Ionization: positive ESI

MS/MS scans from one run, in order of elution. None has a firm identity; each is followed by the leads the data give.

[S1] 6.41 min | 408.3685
89.0597/1.00 | 71.0858/0.63 C5H11+ | 195.1231/0.58 C8H19O5+ | 133.0862/0.57 | 57.0704/0.51 C4H9+ | 145.1337/0.36 | 85.1013/0.33 C6H13+ | 391.3425/0.22 C22H47O5+ | 86.0965/0.18 | 128.1073/0.17
Tentatively 2-[2-[2-(2-tetradecoxyethoxy)ethoxy]ethoxy]ethanol, CCCCCCCCCCCCCCOCCOCCOCCOCCO or a related isomer (C22H46O5, [M+NH4]+). Likely class: Organooxygen compounds. Estimated probability 0.67.
Candidates for C22H46O5 [M+NH4]+, with the chance of each: 2-[2-[2-(2-tetradecoxyethoxy)ethoxy]ethoxy]ethanol, CCCCCCCCCCCCCCOCCOCCOCCOCCO 67%; none of these 33%

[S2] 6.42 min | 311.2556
311.2559/1.00 precursor | 69.0703/0.44 C5H9+ | 90.9767/0.40 | 109.1014/0.40 C8H13+ | 184.8893/0.30 | 107.9670/0.27 | 95.0856/0.24 C7H11+ | 151.1484/0.21 C11H19+ | 83.0857/0.21 C6H11+ | 123.1170/0.20 C9H15+
C17H36NaO3+; most likely C17H36O3 as [M+Na]+. No structure assigned. This ion alone may not settle the call. Estimated probability 0.87.

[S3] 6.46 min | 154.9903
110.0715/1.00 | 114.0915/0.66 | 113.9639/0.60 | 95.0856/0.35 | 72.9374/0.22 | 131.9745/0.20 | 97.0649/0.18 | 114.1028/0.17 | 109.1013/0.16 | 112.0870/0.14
Likely iron adduct ion: FeC4H7N2O+. A better scan would help confirm this. Estimated probability 0.94.

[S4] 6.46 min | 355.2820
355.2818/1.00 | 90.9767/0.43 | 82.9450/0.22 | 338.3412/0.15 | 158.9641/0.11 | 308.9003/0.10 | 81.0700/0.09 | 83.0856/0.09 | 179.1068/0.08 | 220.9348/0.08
The ion is C19H40NaO4+. This ion alone may not settle the call.

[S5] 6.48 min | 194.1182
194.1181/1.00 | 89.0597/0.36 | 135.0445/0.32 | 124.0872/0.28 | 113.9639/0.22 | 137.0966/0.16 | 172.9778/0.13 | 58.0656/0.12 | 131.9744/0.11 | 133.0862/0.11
The ion is C11H16NO2+. A better scan would help confirm this.

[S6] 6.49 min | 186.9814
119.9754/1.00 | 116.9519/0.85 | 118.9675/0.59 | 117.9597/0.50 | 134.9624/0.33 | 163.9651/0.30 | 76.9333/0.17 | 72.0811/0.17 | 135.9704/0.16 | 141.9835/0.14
Likely inorganic or metal-containing ion. Estimated probability 0.80.

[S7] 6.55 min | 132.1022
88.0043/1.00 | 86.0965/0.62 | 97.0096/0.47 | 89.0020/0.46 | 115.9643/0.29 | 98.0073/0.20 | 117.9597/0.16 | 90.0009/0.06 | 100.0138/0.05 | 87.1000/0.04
The ion is C6H14NO2+. Much of the strong signal is not assigned to this ion.

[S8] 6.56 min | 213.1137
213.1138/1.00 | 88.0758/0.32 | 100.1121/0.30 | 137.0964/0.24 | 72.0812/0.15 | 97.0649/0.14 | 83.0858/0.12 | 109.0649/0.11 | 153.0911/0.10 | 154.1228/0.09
Fragments with one fitting formula: 137.0964 C9H13O+, 109.0649 C7H9O+, 100.1121 C6H14N+, 97.0649 C6H9O+, 83.0858 C6H11+, 72.0812 C4H10N+.

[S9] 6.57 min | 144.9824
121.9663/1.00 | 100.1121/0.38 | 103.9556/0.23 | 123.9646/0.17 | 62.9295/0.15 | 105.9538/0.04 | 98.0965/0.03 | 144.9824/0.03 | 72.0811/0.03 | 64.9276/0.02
Likely inorganic or metal-containing ion. Estimated probability 0.80.

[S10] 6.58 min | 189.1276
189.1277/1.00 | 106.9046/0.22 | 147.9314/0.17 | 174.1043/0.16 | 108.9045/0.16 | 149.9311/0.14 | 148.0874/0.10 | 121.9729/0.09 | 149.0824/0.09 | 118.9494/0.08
Tentative composition C13H17O+. Possibly formed in the source.

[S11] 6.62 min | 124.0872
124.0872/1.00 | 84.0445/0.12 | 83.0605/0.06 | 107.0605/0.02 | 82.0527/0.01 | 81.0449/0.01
The ion is C6H10N3+.

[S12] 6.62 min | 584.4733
89.0598/1.00 C4H9O2+ | 133.0862/0.55 C6H13O3+ | 177.1123/0.15 C8H17O4+ | 371.2280/0.12 C16H35O9+ | 71.0859/0.11 C5H11+ | 57.0704/0.11 C4H9+ | 90.9766/0.08 | 105.0703/0.07 C8H9+ | 123.0415/0.06 | 87.0441/0.05 C4H7O2+
Tentatively CCCCCCCCCCCCCCOCCOCCOCCOCCOCCOCCOCCOCCO or a related isomer (C30H62O9, [M+NH4]+). Estimated probability 0.57.
Candidates for C30H62O9 [M+NH4]+, with the chance of each: CCCCCCCCCCCCCCOCCOCCOCCOCCOCCOCCOCCOCCO 57%; none of these 43%

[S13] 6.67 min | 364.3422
151.0966/1.00 C6H15O4+ | 89.0597/0.71 | 133.0862/0.13 | 152.0999/0.07 | 90.9766/0.04 | 90.0630/0.04 | 107.0704/0.04 | 57.0704/0.03 | 99.0441/0.02 | 184.8892/0.01
Tentatively 2-[2-(2-tetradecoxyethoxy)ethoxy]ethanol, CCCCCCCCCCCCCCOCCOCCOCCO or a related isomer (C20H42O4, [M+NH4]+). Likely class: Organooxygen compounds. Estimated probability 0.59.
Candidates for C20H42O4 [M+NH4]+, with the chance of each: 2-[2-(2-tetradecoxyethoxy)ethoxy]ethanol, CCCCCCCCCCCCCCOCCOCCOCCO 59%; none of these 41%

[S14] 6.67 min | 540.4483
89.0597/1.00 | 133.0862/0.59 | 90.9767/0.22 | 177.1126/0.22 | 327.2012/0.20 C14H31O8+ | 57.0704/0.17 C4H9+ | 91.0574/0.13 | 71.0857/0.12 C5H11+ | 325.2126/0.10 | 64.9777/0.08
Tentatively CCCCCCCCCCCCCCOCCOCCOCCOCCOCCOCCOCCO or a related isomer (C28H58O8, [M+NH4]+). A better scan would help confirm this. Estimated probability 0.55.
Candidates for C28H58O8 [M+NH4]+, with the chance of each: CCCCCCCCCCCCCCOCCOCCOCCOCCOCCOCCOCCO 55%; none of these 45%

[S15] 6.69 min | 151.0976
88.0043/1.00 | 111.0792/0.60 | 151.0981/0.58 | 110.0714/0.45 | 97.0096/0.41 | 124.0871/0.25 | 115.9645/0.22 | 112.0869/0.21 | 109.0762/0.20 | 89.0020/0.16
Tentative composition C7H11N4+. A better scan would help confirm this.
